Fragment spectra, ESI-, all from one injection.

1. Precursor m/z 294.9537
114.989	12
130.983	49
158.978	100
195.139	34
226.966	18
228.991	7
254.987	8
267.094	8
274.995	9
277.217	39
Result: Likely inorganic or metal-containing ion. This scan alone may not settle the call. The spectrum may be mixed. Eluted at 430 s. CE 40.

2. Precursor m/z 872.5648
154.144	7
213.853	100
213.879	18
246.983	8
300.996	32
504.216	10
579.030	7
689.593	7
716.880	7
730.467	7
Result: Tentative composition C46H83NO12P-. This scan alone may not settle the call. Much of the strong signal is not assigned to this ion. Eluted at 431 s. CE 40.

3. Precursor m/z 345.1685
59.013	12 C2H3O2-
205.162	12
264.994	18
277.181	43
278.989	10
284.998	15
299.163	100 C19H23O3- (loss of CH2O2)
300.987	14
325.006	10
345.168	35 precursor
Result: Tentative composition C20H25O5-. Eluted at 431 s. CE 40.

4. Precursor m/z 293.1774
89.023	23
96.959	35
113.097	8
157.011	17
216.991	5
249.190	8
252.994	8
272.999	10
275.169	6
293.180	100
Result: Tentative composition C17H25O4-. The spectrum may be mixed. Eluted at 431 s. CE 40.

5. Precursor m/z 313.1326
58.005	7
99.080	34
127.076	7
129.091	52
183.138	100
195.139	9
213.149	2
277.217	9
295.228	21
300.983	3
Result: Candidate ion formulas, none certain: C14H22N2O4P- (67% of fragment height); C12H25O7S- (60% of fragment height). The spectrum may be mixed. Eluted at 432 s. CE 40.

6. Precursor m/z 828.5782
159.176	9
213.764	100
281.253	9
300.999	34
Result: Tentative composition C45H83NO10P-. This scan alone may not settle the call. Much of the strong signal is not assigned to this ion. Eluted at 433 s. CE 40.

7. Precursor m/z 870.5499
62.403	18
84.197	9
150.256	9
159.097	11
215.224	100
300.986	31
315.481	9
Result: Tentatively the lipid PS 38:4 (C44H78NO10P, [M+CH3COO]-). This scan alone may not settle the call. Eluted at 434 s. CE 40.

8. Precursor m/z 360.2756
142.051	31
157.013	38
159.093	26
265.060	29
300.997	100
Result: Tentative composition C19H38NO5-. This scan alone may not settle the call. Much of the strong signal is not assigned to this ion. The spectrum may be mixed. Eluted at 435 s. CE 40.

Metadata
Sample origin: Triticum aestivum
MS platform: Thermo Q Exactive HF-X Orbitrap
Study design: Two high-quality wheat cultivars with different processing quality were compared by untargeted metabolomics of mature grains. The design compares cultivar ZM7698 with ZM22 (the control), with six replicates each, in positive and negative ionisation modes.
Extract: 80% methanol
Strain: Zhoumai 22
Method: negative polarity, C18
Material: grain
Sample metadata: cultivar: ZM22
Dataset: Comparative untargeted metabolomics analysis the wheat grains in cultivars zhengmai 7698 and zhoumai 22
